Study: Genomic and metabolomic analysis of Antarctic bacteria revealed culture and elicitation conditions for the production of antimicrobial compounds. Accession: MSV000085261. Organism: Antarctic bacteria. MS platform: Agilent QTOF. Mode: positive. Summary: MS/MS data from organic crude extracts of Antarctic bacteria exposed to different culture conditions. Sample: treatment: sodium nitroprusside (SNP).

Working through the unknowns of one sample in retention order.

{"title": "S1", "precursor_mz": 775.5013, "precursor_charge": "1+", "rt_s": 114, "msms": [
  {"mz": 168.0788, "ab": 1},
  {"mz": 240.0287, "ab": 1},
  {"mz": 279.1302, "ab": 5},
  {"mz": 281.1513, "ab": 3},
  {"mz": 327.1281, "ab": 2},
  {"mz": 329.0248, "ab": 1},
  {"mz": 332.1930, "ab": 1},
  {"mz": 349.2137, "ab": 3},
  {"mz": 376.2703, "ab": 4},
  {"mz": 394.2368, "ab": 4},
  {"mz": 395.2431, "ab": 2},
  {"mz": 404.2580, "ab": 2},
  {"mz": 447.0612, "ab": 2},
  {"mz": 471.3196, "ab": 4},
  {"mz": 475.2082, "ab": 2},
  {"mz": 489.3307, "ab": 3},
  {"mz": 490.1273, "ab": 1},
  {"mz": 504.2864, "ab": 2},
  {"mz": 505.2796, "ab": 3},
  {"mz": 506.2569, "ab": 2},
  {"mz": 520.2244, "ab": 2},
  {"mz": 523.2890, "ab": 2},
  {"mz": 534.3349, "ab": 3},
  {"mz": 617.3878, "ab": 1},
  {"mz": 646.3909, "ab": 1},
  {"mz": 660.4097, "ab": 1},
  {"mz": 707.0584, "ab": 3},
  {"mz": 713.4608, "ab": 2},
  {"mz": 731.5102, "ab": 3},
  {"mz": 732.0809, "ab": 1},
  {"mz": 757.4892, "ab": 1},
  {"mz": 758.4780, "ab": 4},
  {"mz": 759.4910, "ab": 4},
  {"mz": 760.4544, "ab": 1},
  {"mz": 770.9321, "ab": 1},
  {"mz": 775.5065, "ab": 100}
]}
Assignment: Losses from the precursor: NH3 to 758.4780, H2O to 757.4892, CO2 to 731.5102.

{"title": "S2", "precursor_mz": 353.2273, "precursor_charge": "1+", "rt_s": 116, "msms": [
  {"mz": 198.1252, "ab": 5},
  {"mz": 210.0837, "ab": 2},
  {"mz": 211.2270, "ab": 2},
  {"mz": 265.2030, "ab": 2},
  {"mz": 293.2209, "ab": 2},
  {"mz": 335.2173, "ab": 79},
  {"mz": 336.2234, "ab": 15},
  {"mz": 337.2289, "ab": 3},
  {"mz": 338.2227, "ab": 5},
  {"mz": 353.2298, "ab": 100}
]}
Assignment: Tentative composition C18H34NaO5+.
Assigned peaks: 335.2173: C18H32NaO4+ | 353.2298: C18H34NaO5+ (precursor)

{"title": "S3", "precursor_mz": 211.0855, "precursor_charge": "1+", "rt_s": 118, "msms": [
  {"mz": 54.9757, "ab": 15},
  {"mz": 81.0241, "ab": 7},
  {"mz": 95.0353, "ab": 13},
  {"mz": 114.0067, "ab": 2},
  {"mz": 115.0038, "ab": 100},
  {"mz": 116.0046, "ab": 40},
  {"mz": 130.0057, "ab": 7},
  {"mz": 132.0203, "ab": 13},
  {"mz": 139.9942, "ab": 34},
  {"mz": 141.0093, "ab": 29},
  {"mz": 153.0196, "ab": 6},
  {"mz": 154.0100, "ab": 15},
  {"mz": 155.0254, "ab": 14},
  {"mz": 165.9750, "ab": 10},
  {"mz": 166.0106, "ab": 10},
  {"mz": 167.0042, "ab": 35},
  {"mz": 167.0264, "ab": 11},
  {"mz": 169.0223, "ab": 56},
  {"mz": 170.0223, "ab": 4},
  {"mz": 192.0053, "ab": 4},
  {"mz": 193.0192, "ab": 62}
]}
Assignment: Ion formula C13H11N2O+; adduct and structure open. This scan alone may not settle the call. Some main peaks are unassigned, so the spectrum may be mixed.

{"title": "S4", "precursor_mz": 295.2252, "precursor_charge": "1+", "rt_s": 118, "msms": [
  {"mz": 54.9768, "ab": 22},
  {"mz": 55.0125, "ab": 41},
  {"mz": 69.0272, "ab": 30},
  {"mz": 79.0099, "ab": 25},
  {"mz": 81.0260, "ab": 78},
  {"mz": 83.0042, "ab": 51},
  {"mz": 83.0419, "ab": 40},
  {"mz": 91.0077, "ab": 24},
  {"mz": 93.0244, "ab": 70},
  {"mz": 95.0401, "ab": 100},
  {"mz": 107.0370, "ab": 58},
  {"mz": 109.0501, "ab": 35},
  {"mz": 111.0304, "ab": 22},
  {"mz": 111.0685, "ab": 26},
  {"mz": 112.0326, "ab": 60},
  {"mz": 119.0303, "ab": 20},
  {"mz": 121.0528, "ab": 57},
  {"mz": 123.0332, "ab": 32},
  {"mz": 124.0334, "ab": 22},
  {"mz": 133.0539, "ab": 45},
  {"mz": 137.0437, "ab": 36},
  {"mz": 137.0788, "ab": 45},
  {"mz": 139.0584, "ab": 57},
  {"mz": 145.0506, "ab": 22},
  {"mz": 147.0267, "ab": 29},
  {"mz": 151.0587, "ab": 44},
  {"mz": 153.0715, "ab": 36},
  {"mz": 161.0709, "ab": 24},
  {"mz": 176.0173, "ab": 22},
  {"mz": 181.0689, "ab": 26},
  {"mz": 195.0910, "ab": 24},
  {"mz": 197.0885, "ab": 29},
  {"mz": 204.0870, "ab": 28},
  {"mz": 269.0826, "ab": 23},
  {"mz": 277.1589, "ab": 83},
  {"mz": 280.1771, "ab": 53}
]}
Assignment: Ion formula C18H31O3+; adduct and structure open. This scan alone may not settle the call. Some main peaks are unassigned, so the spectrum may be mixed.

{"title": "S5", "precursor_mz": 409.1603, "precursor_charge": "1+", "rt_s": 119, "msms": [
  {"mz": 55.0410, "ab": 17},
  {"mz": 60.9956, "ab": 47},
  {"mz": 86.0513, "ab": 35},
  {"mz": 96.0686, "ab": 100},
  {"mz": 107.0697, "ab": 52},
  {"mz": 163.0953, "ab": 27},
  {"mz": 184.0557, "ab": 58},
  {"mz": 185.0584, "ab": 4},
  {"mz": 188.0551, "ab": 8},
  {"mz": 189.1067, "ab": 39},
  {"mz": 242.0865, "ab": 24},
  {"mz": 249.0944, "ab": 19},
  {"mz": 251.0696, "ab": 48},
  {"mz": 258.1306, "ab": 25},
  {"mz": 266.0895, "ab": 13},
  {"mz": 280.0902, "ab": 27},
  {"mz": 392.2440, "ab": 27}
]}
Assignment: Tentative composition C22H26NaO6+. This scan alone may not settle the call. Some main peaks are unassigned, so the spectrum may be mixed.

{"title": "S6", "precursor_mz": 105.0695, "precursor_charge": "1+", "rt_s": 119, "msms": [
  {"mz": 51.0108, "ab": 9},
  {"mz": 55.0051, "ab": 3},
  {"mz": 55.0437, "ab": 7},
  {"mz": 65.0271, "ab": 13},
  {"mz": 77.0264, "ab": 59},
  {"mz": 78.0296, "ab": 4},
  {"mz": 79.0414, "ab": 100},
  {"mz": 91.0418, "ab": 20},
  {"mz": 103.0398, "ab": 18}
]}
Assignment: Ion formula C8H9+; adduct and structure open. This scan alone may not settle the call. Some main peaks are unassigned, so the spectrum may be mixed.

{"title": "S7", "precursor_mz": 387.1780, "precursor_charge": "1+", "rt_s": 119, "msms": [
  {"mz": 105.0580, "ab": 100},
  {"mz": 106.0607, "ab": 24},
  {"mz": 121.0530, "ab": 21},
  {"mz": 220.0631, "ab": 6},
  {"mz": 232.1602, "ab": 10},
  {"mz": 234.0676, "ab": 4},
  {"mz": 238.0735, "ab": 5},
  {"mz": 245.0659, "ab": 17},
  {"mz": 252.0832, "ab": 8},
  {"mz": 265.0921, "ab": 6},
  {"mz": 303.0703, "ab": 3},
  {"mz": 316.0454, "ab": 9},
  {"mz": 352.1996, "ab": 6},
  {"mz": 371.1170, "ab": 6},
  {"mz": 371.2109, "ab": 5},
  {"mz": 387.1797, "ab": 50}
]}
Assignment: Tentative composition C22H27O6+. This scan alone may not settle the call. Some main peaks are unassigned, so the spectrum may be mixed.

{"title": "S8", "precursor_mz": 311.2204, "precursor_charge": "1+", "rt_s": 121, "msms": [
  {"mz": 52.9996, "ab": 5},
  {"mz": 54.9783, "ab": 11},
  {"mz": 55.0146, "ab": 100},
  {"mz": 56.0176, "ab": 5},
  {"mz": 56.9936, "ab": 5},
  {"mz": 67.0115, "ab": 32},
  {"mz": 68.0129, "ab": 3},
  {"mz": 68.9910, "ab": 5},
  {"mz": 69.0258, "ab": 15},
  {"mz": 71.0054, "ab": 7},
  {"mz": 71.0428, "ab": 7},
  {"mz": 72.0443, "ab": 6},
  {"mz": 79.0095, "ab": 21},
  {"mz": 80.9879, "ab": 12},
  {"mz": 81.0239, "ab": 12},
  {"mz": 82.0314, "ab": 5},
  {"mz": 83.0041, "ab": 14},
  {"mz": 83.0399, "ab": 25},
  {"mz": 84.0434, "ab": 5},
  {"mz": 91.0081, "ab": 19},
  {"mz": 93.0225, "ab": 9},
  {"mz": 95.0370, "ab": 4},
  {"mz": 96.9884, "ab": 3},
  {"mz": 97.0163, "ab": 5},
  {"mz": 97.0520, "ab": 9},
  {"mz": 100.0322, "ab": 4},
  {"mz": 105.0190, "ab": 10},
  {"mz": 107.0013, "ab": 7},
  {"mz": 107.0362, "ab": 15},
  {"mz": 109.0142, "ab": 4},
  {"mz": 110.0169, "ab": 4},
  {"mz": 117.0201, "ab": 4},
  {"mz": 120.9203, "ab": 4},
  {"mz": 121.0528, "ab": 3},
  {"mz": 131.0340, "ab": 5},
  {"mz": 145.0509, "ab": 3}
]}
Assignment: Ion formula C18H31O4+; adduct and structure open. This scan alone may not settle the call. Some main peaks are unassigned, so the spectrum may be mixed.
